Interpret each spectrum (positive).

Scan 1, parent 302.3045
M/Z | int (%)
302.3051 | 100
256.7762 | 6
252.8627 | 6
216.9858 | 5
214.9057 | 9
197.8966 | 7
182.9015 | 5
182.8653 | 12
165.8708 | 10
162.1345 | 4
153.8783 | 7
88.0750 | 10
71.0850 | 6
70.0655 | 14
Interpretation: Ion C18H40NO2+, likely [M+H]+ of C18H39NO2; structure open.

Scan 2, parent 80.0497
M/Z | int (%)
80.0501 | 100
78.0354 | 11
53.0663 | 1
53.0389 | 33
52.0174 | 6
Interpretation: [M+H]+ of C5H5N; a weak lead is Pyridine, c1ccncc1 or something close to it. Estimated probability 0.66.
Peak assignments: m/z 52.0174 C3H2N+ loss of C2H4; m/z 53.0389 C4H5+ loss of HCN; m/z 80.0501 C5H6N+ precursor
Chance of each structure for C5H5N [M+H]+: Pyridine, c1ccncc1, p=36%; 2-ethenylazete, C=CC1=CC=N1, p=9%; azafulvene, C=C1C=CC=N1, p=5%; none of these, p=50%

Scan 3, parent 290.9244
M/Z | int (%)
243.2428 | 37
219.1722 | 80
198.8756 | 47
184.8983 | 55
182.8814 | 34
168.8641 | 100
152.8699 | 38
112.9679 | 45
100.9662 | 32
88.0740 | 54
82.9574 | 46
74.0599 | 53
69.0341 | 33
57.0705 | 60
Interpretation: By mass alone: 74.0599 C3H8NO+, 69.0341 C4H5O+, 57.0705 C4H9+. No confident formula. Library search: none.

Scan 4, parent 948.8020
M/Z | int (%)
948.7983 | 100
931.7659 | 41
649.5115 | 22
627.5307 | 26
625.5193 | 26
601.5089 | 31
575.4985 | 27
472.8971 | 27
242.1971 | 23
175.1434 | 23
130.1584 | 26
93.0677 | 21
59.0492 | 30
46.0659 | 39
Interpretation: Tentative composition C61H106NO6+. Likely class: Glycerolipids. Estimated probability 0.90.
Peak assignments: m/z 59.0492 C3H7O+; m/z 575.4985 C37H67O4+; m/z 625.5193 C41H69O4+; m/z 627.5307 C41H71O4+; m/z 931.7659 C61H103O6+ loss of NH3; m/z 948.7983 C61H106NO6+ precursor

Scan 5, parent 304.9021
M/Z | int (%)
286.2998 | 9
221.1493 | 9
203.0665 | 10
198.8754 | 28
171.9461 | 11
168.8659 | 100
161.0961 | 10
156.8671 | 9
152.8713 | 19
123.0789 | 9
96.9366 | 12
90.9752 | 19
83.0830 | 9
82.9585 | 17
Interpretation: Likely inorganic or metal-containing ion. Estimated probability 0.80.

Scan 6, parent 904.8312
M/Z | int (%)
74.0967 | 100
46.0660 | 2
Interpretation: Tentative composition C57H110NO6+. Estimated probability 0.79.

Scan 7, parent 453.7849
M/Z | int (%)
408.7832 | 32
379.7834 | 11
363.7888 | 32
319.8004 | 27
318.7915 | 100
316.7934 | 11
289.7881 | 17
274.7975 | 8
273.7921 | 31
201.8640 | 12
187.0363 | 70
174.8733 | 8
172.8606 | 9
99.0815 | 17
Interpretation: Likely inorganic or metal-containing ion. Estimated probability 0.80.

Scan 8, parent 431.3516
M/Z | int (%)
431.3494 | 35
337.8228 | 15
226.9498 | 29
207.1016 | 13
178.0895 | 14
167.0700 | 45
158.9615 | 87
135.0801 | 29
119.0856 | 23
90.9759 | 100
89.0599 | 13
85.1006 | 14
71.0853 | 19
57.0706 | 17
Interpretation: By mass alone: 119.0856 C9H11+, 89.0599 C4H9O2+, 85.1006 C6H13+, 71.0853 C5H11+, 57.0706 C4H9+. No confident formula. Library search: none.

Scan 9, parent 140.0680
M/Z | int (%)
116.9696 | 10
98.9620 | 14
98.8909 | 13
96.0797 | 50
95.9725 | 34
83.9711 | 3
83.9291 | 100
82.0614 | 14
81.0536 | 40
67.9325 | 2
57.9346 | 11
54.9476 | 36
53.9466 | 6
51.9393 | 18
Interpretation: Likely inorganic or metal-containing ion. A better scan would help confirm this. Estimated probability 0.78.

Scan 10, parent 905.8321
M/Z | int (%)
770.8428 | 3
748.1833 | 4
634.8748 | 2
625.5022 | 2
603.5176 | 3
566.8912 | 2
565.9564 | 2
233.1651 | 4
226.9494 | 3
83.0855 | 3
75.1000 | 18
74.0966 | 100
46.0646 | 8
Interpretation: By mass alone: 74.0966 C4H12N+, 46.0646 C2H8N+. No confident formula. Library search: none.

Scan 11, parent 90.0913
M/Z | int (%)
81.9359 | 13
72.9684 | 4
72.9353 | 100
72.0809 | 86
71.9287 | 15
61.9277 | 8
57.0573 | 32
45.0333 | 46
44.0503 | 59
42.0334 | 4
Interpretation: Ion C4H12NO+, likely [M+H]+ of C4H11NO; structure open. Likely class: Organonitrogen compounds. Estimated probability 0.97.
Peak assignments: m/z 42.0334 C2H4N+ loss of C2H8O; m/z 44.0503 C2H6N+ loss of C2H6O; m/z 45.0333 C2H5O+ loss of C2H7N; m/z 72.0809 C4H10N+ loss of H2O
Chance of each structure for C4H11NO [M+H]+: 2-(ethylamino)ethanol, CCNCCO, p=34%; Dimethylethanolamine, CN(C)CCO, p=19%; none of these, p=47%

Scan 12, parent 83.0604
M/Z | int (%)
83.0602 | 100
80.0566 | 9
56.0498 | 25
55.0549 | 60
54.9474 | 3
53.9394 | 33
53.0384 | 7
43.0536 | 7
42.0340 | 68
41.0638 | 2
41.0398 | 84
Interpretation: Ion formula C4H7N2+; adduct and structure open.

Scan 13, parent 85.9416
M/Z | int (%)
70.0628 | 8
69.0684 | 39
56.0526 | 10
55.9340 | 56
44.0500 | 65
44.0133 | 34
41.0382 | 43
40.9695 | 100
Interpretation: No confident formula. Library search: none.

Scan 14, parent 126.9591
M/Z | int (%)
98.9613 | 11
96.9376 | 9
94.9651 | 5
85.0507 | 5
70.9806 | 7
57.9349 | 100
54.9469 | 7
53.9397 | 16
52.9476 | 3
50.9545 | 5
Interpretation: Likely inorganic or metal-containing ion. Estimated probability 0.80.

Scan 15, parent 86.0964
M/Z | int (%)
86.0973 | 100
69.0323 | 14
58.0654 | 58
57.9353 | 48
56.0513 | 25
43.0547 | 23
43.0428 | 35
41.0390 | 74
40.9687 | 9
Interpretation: Ion C5H12N+, likely [M+H]+ of C5H11N; structure open. Estimated probability 0.87.
Peak assignments: m/z 41.0390 C3H5+ loss of C2H7N; m/z 43.0547 C3H7+ loss of C2H5N; m/z 58.0654 C3H8N+ loss of C2H4; m/z 86.0973 C5H12N+ precursor

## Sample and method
Organism or sample type: Homo sapiens
Mass spectrometer: 6545 Q-TOF LC/MS
Study: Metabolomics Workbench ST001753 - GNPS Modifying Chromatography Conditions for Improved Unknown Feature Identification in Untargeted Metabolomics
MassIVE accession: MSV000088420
